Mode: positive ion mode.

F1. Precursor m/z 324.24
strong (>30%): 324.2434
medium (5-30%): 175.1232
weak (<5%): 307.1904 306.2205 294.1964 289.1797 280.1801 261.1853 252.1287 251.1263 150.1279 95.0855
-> By mass alone: 150.1279 C10H16N+, 95.0855 C7H11+. Elutes at 9.3 min.

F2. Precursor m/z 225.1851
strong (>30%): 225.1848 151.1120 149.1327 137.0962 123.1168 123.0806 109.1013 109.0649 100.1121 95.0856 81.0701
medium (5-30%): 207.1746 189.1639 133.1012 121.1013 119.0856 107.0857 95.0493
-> By mass alone: 151.1120 C10H15O+, 149.1327 C11H17+, 137.0962 C9H13O+, 123.1168 C9H15+, 123.0806 C8H11O+, 121.1013 C9H13+, 109.1013 C8H13+, 109.0649 C7H9O+, 107.0857 C8H11+, 95.0856 C7H11+, 95.0493 C6H7O+, 81.0701 C6H9+. Elutes at 9.5 min.

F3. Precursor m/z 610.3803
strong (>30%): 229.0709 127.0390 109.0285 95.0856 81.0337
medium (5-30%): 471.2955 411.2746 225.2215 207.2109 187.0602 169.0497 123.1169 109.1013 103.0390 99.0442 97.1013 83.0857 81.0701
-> By mass alone: 169.0497 C8H9O4+, 127.0390 C6H7O3+, 123.1169 C9H15+, 109.1013 C8H13+, 109.0285 C6H5O2+, 103.0390 C4H7O3+, 99.0442 C5H7O2+, 97.1013 C7H13+, 95.0856 C7H11+, 83.0857 C6H11+, 81.0701 C6H9+, 81.0337 C5H5O+. Elutes at 10.7 min.

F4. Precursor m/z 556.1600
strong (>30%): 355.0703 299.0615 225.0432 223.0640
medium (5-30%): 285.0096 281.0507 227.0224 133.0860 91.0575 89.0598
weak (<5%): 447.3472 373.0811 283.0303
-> Reads as siloxane background ion. Elutes at 10.7 min.

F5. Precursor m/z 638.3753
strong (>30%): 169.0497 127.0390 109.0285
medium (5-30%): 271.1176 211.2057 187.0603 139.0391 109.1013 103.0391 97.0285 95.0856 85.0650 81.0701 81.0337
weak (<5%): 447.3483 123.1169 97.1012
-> By mass alone: 139.0391 C7H7O3+, 127.0390 C6H7O3+, 109.1013 C8H13+, 109.0285 C6H5O2+, 103.0391 C4H7O3+, 97.0285 C5H5O2+, 95.0856 C7H11+, 85.0650 C5H9O+, 81.0701 C6H9+, 81.0337 C5H5O+. Elutes at 10.8 min.

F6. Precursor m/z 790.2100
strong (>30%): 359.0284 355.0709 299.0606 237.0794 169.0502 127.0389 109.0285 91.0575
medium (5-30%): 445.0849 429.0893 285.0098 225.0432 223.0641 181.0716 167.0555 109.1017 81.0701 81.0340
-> By mass alone: 127.0389 C6H7O3+, 109.1017 C8H13+, 109.0285 C6H5O2+, 81.0701 C6H9+, 81.0340 C5H5O+. Elutes at 11.4 min.

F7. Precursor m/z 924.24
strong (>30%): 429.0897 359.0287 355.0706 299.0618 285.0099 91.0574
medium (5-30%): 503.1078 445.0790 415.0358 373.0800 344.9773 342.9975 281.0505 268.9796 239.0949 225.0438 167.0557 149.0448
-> Reads as siloxane background ion. Elutes at 12.8 min.

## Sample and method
Source given for the study: environmental samples
Instrument: Q Exactive
Study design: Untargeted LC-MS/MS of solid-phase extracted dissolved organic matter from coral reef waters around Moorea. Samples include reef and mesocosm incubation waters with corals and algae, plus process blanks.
Extract: solid-phase extraction (PPL)
Setting: coral reef, Moorea
Material: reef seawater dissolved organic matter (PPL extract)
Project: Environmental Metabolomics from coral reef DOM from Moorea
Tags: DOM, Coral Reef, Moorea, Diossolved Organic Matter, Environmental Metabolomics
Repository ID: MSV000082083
